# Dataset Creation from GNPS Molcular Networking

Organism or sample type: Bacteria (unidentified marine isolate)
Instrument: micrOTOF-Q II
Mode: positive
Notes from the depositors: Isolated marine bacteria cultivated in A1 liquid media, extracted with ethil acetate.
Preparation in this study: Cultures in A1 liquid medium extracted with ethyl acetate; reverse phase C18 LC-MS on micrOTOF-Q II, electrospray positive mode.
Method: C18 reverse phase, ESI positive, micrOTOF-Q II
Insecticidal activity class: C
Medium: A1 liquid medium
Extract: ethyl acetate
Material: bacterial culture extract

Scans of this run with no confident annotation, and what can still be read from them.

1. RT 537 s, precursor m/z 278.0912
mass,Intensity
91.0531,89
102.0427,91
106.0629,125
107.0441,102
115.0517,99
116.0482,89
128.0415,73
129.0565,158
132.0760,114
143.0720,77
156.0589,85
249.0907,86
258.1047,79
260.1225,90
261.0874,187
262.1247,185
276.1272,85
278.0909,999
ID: No annotation.

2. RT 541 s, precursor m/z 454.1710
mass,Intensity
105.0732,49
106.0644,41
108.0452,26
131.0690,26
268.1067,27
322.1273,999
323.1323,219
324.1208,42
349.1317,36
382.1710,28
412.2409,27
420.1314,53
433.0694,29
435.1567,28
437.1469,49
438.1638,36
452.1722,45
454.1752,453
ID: Precursor loses C5H8O4 to 322.1273.

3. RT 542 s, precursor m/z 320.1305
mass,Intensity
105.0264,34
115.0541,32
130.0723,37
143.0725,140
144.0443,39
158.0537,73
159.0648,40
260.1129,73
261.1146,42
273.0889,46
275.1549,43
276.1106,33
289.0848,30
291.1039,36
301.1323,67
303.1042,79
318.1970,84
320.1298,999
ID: Precursor loses NH3 to 303.1042, CH5N to 289.0848. Small ions: 115.0541 C9H7+.

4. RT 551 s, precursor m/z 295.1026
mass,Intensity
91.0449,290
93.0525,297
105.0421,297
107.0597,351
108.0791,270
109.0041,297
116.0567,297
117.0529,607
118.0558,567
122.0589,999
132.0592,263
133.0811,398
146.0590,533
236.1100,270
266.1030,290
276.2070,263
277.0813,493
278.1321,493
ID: Small ions: 117.0529 C5H9O3+, 93.0525 C3H9O3+.

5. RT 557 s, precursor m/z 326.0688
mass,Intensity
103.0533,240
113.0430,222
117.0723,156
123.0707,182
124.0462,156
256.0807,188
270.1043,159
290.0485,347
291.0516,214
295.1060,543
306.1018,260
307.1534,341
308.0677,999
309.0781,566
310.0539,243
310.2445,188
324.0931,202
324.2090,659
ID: Precursor loses 2 H2O to 290.0485.

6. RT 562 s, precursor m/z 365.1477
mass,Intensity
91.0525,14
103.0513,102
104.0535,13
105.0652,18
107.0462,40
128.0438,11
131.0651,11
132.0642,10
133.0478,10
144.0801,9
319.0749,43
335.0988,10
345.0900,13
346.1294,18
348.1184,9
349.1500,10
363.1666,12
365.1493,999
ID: Small ions: 132.0642 C5H10NO3+.

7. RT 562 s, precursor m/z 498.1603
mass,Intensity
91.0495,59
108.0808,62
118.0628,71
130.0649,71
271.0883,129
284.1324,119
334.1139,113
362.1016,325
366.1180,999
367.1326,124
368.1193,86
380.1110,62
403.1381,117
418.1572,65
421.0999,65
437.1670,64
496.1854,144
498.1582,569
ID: Precursor loses C5H8O4 to 366.1180. Small ions: 130.0649 C9H8N+, 108.0808 C7H10N+.

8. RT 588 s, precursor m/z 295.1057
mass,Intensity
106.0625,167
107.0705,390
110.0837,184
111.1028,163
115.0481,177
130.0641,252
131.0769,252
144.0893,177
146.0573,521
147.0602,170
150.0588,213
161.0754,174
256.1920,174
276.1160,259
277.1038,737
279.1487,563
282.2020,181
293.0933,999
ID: Small ions: 115.0481 C4H7N2O2+.

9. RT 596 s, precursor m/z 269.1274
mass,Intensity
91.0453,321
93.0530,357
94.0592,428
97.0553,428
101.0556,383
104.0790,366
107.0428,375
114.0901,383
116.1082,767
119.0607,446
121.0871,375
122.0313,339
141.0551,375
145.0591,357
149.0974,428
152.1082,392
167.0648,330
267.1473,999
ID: Small ions: 116.1082 C6H14NO+, 93.0530 C3H9O3+.

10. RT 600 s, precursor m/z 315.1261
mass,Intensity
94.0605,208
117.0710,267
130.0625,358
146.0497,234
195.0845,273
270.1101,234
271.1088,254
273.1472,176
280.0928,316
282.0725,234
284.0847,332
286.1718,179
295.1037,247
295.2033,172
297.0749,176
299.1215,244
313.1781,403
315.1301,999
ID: Precursor loses CH5N to 284.0847.

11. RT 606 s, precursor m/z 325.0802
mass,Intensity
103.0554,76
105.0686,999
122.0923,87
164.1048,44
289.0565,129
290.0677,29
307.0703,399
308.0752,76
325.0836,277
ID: Ranked ion formulas (unconfirmed): C15H14N2NaO5+ (score 0.26, explains 90%). Precursor loses H2O to 307.0703, 2 H2O to 289.0565.

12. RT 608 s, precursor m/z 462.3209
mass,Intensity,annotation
91.0504,15,
98.0925,58,
120.0790,15,C8H10N+
260.2356,87,C18H30N+
261.2437,19,
270.1360,12,
275.1205,12,
288.2213,22,
316.2266,22,C20H30NO2+
388.2975,16,
416.3149,15,C26H42NO3+
444.1458,14,
444.3107,351,C27H42NO4+
445.3127,110,
446.3177,16,
460.1619,27,
460.2777,28,
462.3195,999,C27H44NO5+ (precursor)
ID: Ion formula probably C27H44NO5+. Estimated probability 0.83.

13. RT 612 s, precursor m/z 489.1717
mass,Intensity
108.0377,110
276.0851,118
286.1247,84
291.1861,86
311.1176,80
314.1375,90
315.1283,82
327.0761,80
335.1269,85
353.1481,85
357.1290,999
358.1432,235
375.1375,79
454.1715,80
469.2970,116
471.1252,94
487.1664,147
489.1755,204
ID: Precursor loses C5H8O4 to 357.1290.

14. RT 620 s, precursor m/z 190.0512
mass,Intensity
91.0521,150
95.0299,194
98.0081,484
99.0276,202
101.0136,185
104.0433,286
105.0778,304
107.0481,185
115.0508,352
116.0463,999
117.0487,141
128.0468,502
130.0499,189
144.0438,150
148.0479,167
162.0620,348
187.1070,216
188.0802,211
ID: Likely formula C10H7NO3 ([M+H]+, ion C10H8NO3+). Much of the strong signal is not assigned to this ion.

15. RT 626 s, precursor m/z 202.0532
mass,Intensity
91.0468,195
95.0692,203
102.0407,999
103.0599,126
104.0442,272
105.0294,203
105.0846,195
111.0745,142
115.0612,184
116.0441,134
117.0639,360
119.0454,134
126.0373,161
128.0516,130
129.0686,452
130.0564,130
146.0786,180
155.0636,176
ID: Precursor loses C2H2O3 to 128.0516.
